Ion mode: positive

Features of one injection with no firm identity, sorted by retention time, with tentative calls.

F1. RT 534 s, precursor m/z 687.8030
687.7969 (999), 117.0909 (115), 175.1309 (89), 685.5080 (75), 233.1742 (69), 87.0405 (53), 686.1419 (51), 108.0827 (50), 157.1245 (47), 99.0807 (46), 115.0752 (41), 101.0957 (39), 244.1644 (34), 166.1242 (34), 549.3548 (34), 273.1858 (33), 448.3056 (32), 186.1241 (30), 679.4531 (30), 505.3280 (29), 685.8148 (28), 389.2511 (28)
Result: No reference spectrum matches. Formula: undetermined. Small ions: 117.0909 C6H13O2+, 115.0752 C6H11O2+, 101.0957 C6H13O+, 99.0807 C6H11O+.

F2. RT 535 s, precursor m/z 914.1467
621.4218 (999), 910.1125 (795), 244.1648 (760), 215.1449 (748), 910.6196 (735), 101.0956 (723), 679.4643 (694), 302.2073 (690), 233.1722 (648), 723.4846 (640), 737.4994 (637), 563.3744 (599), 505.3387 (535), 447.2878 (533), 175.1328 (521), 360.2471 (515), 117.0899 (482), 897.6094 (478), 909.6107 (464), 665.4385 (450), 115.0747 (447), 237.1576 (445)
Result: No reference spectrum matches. Formula: undetermined.

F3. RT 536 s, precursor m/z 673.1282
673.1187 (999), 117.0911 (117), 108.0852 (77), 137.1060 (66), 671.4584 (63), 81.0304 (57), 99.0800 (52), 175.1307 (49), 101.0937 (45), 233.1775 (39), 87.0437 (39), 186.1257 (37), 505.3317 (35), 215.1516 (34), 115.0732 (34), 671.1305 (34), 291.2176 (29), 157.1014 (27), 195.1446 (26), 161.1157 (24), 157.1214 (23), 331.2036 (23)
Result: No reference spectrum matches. Formula: undetermined. Small ions: 157.1014 C12H13+, 117.0911 C6H13O2+, 87.0437 C4H7O2+.

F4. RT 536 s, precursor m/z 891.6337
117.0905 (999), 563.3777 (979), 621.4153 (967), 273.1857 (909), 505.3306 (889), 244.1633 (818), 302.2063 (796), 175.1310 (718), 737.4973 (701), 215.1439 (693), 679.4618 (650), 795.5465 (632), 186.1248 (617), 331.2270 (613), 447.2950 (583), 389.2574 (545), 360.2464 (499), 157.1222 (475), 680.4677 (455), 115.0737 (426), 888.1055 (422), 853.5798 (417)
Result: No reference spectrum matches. Formula: undetermined. Small ions: 157.1222 C9H17O2+.

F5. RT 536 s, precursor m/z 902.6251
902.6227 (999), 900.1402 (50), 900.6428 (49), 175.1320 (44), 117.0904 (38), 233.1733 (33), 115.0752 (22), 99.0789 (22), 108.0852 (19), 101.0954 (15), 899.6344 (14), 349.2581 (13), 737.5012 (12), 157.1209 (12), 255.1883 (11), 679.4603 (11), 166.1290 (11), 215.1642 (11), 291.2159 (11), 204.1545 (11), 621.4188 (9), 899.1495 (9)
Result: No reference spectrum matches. Formula: undetermined. Small ions: 115.0752 C6H11O2+.

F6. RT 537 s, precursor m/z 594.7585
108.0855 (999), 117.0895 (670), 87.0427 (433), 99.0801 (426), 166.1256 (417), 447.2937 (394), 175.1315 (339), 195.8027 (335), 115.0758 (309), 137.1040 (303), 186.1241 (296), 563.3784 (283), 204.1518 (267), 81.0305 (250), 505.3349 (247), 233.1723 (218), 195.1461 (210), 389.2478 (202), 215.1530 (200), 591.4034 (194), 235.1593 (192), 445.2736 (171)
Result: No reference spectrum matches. Formula: undetermined. Small ions: 115.0758 C6H11O2+, 99.0801 C6H11O+.

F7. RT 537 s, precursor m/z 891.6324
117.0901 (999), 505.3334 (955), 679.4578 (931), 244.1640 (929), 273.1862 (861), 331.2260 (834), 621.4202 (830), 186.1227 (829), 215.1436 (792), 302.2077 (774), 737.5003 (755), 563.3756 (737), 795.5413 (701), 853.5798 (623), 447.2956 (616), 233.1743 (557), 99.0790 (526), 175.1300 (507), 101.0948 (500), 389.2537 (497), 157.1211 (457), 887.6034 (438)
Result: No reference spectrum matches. Formula: undetermined.

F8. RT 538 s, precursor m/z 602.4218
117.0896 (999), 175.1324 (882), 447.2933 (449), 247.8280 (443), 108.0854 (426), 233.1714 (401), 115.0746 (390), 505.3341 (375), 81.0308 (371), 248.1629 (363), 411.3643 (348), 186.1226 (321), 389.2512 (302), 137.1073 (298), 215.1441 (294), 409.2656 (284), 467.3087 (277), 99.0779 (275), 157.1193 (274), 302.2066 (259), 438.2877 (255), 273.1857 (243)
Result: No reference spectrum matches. Formula: undetermined. Small ions: 137.1073 C8H13N2+.

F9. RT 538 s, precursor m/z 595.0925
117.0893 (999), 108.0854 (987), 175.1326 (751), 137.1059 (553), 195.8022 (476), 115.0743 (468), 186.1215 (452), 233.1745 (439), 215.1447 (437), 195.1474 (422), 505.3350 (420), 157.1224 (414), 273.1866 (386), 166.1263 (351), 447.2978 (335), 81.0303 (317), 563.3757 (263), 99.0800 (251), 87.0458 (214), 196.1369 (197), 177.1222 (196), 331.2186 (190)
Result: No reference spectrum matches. Formula: undetermined. Small ions: 157.1224 C9H17O2+.

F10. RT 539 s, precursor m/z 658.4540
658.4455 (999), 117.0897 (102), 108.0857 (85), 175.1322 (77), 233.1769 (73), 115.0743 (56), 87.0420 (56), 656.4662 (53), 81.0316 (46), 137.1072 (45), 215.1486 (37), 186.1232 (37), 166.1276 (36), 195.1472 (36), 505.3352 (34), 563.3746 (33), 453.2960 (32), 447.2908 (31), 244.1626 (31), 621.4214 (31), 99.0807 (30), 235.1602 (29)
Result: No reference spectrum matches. Formula: undetermined. Small ions: 137.1072 C8H13N2+, 99.0807 C6H11O+.

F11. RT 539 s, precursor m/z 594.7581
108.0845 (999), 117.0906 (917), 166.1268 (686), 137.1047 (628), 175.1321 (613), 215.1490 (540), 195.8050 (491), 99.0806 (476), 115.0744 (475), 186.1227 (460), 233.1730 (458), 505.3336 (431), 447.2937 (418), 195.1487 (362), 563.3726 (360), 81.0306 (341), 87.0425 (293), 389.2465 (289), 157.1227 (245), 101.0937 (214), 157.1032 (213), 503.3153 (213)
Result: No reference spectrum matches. Formula: undetermined. Small ions: 157.1227 C9H17O2+, 117.0906 C6H13O2+, 99.0806 C6H11O+.

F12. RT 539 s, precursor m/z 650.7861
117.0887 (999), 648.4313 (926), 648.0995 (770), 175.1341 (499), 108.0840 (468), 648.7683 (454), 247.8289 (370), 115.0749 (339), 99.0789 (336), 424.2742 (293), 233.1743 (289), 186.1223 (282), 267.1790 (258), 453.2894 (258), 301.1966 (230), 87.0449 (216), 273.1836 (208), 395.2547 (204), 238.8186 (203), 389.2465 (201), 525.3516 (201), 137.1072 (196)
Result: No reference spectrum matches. Formula: undetermined. Small ions: 137.1072 C8H13N2+.

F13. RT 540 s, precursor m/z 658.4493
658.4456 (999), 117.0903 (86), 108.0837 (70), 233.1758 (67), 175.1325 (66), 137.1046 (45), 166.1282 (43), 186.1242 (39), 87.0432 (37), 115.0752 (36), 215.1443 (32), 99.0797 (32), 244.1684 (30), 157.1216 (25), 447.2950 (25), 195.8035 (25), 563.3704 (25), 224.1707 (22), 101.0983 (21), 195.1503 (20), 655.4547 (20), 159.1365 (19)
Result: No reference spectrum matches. Formula: undetermined. Small ions: 115.0752 C6H11O2+, 87.0432 C4H7O2+.

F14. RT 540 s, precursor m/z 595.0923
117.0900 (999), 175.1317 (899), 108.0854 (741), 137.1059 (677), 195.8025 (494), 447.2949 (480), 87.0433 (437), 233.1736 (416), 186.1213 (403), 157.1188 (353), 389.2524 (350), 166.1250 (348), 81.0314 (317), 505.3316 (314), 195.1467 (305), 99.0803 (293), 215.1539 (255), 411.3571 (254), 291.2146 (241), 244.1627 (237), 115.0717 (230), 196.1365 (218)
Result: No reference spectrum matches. Formula: undetermined. Small ions: 99.0803 C6H11O+, 87.0433 C4H7O2+.

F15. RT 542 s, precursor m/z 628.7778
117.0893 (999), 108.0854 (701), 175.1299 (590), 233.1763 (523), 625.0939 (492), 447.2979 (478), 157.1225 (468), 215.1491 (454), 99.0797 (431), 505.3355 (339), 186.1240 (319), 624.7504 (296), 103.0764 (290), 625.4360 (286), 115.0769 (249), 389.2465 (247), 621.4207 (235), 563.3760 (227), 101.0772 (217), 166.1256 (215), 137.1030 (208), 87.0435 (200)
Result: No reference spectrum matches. Formula: undetermined. Small ions: 157.1225 C9H17O2+, 87.0435 C4H7O2+.
